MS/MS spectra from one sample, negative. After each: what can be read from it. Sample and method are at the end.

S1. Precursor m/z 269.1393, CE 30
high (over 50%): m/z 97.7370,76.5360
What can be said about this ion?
Ion formula probably C14H21O5-. A better scan would help confirm this. The spectrum may be mixed. Observed at 15.1 min.

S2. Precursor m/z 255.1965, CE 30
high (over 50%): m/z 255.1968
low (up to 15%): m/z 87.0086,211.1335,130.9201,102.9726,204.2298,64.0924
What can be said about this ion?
Peaks explained: 211.1335 C12H19O3-, 87.0086 C3H3O3-. Ion formula probably C15H27O3-. The spectrum may be mixed. Observed at 15.1 min.

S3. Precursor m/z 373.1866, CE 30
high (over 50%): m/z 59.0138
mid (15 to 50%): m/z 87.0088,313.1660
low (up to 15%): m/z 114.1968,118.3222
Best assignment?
Neutral losses: C2H4O2 to 313.1660. Peaks explained: 87.0088 C3H3O3-, 59.0138 C2H3O2-. Composition C18H29O8-; not identified further. Observed at 15.1 min.

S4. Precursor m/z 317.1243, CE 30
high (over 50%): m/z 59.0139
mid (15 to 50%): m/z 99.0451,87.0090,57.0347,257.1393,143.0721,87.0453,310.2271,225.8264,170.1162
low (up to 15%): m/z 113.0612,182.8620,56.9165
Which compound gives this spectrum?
Main product ions: 143.0721 C7H11O3-, 99.0451 C5H7O2-, 87.0453 C4H7O2-, 87.0090 C3H3O3-, 59.0139 C2H3O2-, 57.0347 C3H5O-. Ion formula probably C14H21O8-. The spectrum may be mixed. Observed at 15.1 min.

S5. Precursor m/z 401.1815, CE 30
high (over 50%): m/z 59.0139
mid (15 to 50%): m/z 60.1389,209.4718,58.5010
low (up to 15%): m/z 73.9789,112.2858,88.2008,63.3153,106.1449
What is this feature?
Ion formula probably C19H29O9-. Some main peaks are unassigned, so the spectrum may be mixed. The spectrum may be mixed. Observed at 15.1 min.

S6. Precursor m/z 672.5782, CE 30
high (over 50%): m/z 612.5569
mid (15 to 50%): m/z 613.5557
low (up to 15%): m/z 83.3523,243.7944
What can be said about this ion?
Neutral losses: C2H4O2 to 612.5569. Ion formula probably C39H78NO7-. Observed at 15.1 min.

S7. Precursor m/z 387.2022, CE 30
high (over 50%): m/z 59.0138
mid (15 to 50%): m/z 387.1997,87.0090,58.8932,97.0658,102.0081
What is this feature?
Fragments: 97.0658 C6H9O-, 87.0090 C3H3O3-, 59.0138 C2H3O2-. Ion formula probably C19H31O8-. Observed at 15.1 min.

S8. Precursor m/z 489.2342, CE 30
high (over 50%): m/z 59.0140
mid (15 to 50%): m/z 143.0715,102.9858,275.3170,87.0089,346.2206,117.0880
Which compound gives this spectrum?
Ion formula probably C23H37O11-. This ion alone may not settle the call. The spectrum may be mixed. Observed at 15.1 min.

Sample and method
Organism or sample type: Caenorhabditis elegans
Instrument: Thermo Orbitrap ID-X Tribrid
Method: negative mode lipidomics, C18
Medium: NGM plates with OP50, 51 mM NaCl
Material: whole worms (day 1 adults)
Time: day 1 adult
Genotype: wild type
Sample: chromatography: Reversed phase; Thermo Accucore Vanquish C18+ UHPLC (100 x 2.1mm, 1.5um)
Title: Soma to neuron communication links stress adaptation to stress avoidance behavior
